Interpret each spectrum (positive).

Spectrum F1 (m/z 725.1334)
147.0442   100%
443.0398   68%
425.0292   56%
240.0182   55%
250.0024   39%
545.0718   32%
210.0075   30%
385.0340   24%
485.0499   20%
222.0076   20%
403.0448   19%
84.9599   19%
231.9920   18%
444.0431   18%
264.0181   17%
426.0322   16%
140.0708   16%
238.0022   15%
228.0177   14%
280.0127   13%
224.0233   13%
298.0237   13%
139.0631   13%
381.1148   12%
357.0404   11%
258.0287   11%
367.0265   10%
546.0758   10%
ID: Neutral losses: C6H12O6 to 545.0718. Fragments with one fitting formula: 140.0708 C7H10NO2+. Eluted at 1.7 min.

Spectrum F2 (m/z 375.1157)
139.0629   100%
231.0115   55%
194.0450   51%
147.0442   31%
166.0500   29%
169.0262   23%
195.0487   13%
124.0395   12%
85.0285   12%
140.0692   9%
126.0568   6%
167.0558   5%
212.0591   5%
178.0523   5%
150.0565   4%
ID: Fragments with one fitting formula: 124.0395 C6H6NO2+, 85.0285 C4H5O2+. Eluted at 1.8 min.

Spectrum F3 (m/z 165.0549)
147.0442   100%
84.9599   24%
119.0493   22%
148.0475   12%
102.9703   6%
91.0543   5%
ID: Ion formula C9H9O3+; adduct and structure open. Class: Cinnamic acids and derivatives. A better scan would help confirm this. Eluted at 1.9 min.
Peak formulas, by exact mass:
  m/z 91.0543 C7H7+
  m/z 119.0493 C8H7O+
  m/z 147.0442 C9H7O2+

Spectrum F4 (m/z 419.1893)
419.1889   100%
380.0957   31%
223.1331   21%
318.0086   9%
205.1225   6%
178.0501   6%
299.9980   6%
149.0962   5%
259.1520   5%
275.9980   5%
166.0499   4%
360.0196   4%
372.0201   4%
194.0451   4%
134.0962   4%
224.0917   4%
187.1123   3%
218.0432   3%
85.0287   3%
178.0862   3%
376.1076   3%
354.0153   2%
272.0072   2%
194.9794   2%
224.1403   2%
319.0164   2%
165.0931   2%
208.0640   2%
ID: Fragments with one fitting formula: 149.0962 C10H13O+, 134.0962 C9H12N+, 85.0287 C4H5O2+. Eluted at 1.9 min.

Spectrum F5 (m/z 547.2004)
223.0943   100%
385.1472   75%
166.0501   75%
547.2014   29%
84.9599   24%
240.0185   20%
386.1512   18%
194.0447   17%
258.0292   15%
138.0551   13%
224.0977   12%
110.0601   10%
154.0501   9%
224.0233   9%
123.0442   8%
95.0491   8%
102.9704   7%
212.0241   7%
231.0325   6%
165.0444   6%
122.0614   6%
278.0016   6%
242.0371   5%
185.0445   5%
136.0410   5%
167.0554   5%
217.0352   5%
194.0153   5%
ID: C22H36NaO14+; most likely C22H36O14 as [M+Na]+. No structure assigned. A better scan would help confirm this. Eluted at 2.1 min.
Peak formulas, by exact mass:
  m/z 95.0491 C6H7O+
  m/z 123.0442 C7H7O2+
  m/z 185.0445 C8H9O5+
  m/z 217.0352 C8H9O7+
  m/z 223.0943 C10H16NaO4+
  m/z 385.1472 C16H26NaO9+
  m/z 547.2014 C22H36NaO14+ (precursor)

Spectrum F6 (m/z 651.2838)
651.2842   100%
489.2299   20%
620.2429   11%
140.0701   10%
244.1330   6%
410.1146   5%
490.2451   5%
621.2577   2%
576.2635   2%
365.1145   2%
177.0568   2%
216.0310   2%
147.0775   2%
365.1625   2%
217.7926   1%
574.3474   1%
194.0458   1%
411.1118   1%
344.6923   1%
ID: Candidate ion formulas, none certain: C40H40N2NaO5+ (85% of fragment height). Neutral losses: CH5N to 620.2429, C6H10O5 to 489.2299. Eluted at 2.2 min.

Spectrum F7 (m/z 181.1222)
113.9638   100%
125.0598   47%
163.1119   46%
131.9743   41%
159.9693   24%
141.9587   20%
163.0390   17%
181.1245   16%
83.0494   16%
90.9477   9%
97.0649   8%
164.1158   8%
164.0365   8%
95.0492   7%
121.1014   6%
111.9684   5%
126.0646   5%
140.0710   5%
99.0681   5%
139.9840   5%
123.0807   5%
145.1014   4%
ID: Ion formula C11H17O2+; adduct and structure open. A better scan would help confirm this. Much of the strong signal is not assigned to this ion. Eluted at 2.3 min.

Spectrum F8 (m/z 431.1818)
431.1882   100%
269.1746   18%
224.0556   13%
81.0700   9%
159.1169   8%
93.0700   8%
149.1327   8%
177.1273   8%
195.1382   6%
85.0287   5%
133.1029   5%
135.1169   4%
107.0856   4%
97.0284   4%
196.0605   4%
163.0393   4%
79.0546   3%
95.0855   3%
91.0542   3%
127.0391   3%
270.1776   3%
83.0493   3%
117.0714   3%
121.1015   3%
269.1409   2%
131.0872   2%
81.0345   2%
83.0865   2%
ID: Candidate ion formulas, none certain: C22H27N2O7+ (92% of fragment height). Top candidate: [M+H]+ of C22H26N2O7. If C22H27N2O7+: assigned ions: 224.0556 C10H10NO5+, 196.0605 C9H10NO4+, 195.1382 C12H19O2+, 177.1273 C12H17O+, 163.0393 C9H7O3+, 159.1169 C12H15+, 149.1327 C11H17+, 135.1169 C10H15+, 127.0391 C6H7O3+, 107.0856 C8H11+, 97.0284 C5H5O2+, 95.0855 C7H11+, 93.0700 C7H9+, 91.0542 C7H7+, 85.0287 C4H5O2+, 83.0865 C6H11+, 83.0493 C5H7O+, 81.0700 C6H9+, 81.0345 C5H5O+, 79.0546 C6H7+. Eluted at 2.3 min.

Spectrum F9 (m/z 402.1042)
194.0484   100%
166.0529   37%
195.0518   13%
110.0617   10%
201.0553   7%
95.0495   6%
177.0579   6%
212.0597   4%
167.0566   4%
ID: Ion formula probably C16H20NO11+. Another ion of the same compound would help confirm this. Much of the strong signal is not assigned to this ion. Eluted at 2.5 min.

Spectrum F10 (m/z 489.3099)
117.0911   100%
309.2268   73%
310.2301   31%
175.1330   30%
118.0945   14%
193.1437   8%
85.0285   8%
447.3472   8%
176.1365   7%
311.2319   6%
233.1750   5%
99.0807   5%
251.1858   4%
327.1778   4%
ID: C21H46NO11+; most likely C21H42O11 as [M+NH4]+. No structure assigned. What was isolated is the M+1 isotope of that ion. Eluted at 2.5 min.

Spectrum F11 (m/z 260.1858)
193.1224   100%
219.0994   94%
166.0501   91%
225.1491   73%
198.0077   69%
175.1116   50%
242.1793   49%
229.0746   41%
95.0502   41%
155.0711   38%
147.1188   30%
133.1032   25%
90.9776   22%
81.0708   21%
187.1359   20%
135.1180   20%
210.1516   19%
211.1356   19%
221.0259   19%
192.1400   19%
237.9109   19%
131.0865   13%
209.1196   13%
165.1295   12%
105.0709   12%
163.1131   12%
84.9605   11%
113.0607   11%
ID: Neutral losses: H2O + NH3 to 225.1491. Fragments with one fitting formula: 81.0708 C6H9+. Eluted at 2.6 min.

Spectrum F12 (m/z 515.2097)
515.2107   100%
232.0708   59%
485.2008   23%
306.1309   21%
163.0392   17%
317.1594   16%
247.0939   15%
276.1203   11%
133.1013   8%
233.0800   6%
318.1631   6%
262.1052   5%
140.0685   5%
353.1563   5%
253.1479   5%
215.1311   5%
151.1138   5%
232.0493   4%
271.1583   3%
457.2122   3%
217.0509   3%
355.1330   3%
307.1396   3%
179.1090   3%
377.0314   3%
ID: Ion formula probably C22H36NaO12+. Another ion of the same compound would help confirm this. Eluted at 2.8 min.
Peak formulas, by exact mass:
  m/z 133.1013 C10H13+
  m/z 163.0392 C9H7O3+
  m/z 232.0708 C11H13NaO4+•
  m/z 233.0800 C13H13O4+
  m/z 247.0939 C12H16NaO4+
  m/z 307.1396 C13H23O8+
  m/z 317.1594 C15H25O7+
  m/z 353.1563 C16H26NaO7+
  m/z 485.2008 C21H34NaO11+
  m/z 515.2107 C22H36NaO12+ (precursor)

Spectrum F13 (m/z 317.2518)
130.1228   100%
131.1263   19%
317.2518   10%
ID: Ion formula probably C17H34NO4+. What was isolated is the M+1 isotope of that ion. Eluted at 3.0 min.

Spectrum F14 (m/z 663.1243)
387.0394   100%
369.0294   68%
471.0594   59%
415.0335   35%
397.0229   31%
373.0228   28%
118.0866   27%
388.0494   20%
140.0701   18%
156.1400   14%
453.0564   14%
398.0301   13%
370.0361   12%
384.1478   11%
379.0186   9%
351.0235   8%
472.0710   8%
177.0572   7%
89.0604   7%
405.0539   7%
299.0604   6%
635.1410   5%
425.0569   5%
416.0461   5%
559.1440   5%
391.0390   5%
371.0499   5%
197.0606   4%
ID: Fragments with one fitting formula: 118.0866 C5H12NO2+, 89.0604 C4H9O2+. Eluted at 3.0 min.

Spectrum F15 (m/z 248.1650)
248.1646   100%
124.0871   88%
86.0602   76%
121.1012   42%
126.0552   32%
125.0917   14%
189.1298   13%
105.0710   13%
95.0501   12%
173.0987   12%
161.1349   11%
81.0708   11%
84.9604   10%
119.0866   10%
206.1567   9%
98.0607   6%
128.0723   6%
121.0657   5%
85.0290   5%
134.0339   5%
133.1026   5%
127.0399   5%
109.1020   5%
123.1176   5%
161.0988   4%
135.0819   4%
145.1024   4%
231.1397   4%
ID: Ion formula probably C15H22NO2+. Eluted at 3.0 min.

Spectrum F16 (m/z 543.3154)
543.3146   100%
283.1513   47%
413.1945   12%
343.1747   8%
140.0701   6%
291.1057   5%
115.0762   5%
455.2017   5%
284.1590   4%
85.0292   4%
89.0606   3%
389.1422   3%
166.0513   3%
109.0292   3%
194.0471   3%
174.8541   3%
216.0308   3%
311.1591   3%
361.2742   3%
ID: Fragments with one fitting formula: 115.0762 C6H11O2+, 109.0292 C6H5O2+, 89.0606 C4H9O2+, 85.0292 C4H5O2+. Eluted at 3.0 min.

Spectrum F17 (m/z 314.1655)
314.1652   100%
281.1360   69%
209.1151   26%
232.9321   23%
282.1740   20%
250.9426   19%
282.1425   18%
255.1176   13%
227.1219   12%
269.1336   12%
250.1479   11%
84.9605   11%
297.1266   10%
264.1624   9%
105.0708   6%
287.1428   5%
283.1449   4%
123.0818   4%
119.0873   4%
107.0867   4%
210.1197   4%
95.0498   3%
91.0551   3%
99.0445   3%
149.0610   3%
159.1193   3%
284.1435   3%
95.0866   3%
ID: Ion formula probably C14H26NaO6+. What was isolated is the M+1 isotope of that ion. Eluted at 3.2 min.

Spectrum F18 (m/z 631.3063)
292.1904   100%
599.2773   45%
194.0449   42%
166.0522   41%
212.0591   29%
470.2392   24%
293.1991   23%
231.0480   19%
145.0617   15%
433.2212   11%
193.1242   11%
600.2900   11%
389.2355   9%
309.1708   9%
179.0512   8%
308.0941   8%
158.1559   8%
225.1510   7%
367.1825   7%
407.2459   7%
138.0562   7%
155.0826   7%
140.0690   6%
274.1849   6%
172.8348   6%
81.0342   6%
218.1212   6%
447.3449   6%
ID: Fragments with one fitting formula: 81.0342 C5H5O+. Eluted at 3.6 min.

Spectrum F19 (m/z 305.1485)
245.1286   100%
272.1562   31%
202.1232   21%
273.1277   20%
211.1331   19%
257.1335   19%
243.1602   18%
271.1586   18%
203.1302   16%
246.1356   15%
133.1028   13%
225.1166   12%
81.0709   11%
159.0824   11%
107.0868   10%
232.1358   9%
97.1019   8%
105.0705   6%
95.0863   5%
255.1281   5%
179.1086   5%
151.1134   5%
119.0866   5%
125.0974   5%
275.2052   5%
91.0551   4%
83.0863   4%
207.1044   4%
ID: Fragments with one fitting formula: 105.0705 C8H9+, 97.1019 C7H13+, 95.0863 C7H11+. Eluted at 3.7 min.

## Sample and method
Source: Zea mays
MS platform: Q-Exactive
Preparation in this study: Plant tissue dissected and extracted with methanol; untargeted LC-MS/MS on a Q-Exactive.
Material: corn plant tissue
Treatment: untreated control
Extract: methanol
Study: Corn-Bacillus Interaction V
